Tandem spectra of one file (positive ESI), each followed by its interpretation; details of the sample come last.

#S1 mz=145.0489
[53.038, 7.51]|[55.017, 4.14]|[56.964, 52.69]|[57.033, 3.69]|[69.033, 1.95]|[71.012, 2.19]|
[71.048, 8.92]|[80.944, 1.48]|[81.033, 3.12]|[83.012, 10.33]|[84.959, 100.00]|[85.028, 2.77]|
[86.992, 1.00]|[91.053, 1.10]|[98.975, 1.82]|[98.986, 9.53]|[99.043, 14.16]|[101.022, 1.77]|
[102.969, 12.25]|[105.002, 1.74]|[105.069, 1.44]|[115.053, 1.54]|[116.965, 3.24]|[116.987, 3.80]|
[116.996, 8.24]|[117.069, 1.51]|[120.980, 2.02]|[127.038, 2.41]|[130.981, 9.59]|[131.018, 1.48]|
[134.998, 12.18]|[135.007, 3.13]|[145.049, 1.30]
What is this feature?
Ion formula probably C6H9O4+. Some main peaks are unassigned, so the spectrum may be mixed. Eluted at 50 s.

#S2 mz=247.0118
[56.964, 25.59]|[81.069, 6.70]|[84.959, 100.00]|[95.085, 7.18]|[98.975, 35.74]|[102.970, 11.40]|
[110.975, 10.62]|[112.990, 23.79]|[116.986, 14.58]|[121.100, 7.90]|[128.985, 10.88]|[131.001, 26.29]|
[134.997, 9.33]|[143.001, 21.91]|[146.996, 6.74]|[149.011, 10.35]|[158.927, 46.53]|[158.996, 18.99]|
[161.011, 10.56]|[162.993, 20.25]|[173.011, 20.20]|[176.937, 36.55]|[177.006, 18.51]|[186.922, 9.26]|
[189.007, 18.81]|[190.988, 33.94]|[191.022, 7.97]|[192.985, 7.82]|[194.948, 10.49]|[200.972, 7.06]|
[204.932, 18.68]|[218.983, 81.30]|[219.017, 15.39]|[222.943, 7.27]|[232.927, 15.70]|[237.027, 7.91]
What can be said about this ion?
Probably not a sample metabolite as such: calcium adduct ion, CaC8H10NO4Na+. Confidence 0.62. Eluted at 51 s.

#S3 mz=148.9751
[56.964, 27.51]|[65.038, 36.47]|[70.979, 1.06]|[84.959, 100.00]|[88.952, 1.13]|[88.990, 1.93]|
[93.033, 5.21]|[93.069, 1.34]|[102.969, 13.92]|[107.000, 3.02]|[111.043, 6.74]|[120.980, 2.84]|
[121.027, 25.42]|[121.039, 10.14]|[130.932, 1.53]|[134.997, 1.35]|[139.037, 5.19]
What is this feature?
Neutral losses: CH2O2 to 102.969, CH2O2 + H2O to 84.959. Eluted at 50 s.

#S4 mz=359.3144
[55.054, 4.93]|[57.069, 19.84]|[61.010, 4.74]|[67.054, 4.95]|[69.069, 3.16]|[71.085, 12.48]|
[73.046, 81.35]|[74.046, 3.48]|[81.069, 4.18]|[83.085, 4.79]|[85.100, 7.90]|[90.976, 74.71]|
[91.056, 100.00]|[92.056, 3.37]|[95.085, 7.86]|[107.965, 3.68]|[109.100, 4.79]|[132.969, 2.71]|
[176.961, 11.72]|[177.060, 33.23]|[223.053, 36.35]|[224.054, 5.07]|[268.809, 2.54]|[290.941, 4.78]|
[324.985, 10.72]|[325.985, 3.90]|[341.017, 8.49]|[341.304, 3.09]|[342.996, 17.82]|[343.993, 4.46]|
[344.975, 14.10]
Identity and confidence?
Ion formula C21H43O4+; adduct and structure open. Some main peaks are unassigned, so the spectrum may be mixed. Eluted at 52 s.

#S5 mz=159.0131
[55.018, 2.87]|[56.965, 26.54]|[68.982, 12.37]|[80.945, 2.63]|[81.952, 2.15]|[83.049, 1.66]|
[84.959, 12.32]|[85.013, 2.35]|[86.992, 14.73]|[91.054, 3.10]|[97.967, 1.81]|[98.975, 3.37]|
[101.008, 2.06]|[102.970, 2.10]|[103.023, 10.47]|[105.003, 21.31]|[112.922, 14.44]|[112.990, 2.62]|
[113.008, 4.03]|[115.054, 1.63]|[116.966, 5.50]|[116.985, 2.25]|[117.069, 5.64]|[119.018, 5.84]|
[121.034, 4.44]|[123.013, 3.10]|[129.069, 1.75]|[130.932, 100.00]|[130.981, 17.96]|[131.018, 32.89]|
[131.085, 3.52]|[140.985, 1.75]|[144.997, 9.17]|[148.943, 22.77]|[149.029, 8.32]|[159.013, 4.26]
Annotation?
Neutral losses: CO to 131.018, C2H4 to 130.981. Eluted at 51 s.

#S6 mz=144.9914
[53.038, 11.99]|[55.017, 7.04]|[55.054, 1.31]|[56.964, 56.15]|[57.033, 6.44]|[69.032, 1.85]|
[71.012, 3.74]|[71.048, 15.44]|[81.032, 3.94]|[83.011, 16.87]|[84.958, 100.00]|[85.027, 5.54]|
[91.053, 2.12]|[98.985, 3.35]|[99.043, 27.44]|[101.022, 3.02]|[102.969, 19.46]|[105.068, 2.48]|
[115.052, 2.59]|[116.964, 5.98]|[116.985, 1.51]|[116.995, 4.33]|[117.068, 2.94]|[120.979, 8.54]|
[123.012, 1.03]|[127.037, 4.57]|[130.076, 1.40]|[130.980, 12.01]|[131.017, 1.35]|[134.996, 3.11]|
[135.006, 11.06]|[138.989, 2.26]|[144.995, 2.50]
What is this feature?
No annotation. Eluted at 51 s.

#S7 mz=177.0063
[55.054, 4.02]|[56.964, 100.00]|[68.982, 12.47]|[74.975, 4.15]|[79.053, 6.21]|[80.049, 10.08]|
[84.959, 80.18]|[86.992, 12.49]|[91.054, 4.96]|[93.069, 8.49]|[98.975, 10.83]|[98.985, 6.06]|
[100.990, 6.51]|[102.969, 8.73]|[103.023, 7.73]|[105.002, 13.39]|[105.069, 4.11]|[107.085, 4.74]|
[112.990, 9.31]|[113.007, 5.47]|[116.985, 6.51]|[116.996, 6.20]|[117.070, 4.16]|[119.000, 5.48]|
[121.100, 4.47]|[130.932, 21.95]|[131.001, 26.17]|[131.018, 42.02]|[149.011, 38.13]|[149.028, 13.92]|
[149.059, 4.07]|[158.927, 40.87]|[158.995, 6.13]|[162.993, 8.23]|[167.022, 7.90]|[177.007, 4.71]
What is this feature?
Likely metal adduct ion. Confidence 0.64. Eluted at 51 s.

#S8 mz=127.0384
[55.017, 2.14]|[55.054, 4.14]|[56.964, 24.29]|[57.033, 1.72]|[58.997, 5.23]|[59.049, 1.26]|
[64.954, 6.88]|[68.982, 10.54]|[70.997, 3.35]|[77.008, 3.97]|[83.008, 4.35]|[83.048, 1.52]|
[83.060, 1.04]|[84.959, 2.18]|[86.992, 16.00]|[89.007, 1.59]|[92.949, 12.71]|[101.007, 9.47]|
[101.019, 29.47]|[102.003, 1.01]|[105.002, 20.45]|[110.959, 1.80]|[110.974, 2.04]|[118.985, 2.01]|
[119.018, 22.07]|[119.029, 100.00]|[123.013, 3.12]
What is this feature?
Ion formula C6H7O3+; adduct and structure open. This scan alone may not settle the call. Some main peaks are unassigned, so the spectrum may be mixed. Eluted at 48 s.

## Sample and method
Species: Homo sapiens
MS platform: Orbitrap Fusion Lumos
Preparation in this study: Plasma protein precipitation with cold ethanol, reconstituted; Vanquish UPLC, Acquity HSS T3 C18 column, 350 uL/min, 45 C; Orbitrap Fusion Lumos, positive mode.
Method: C18 HSS T3, positive mode
Group: suite 3 material A
Material: plasma (NIST RM 8231 suite)
Extract: cold ethanol protein precipitation
Study: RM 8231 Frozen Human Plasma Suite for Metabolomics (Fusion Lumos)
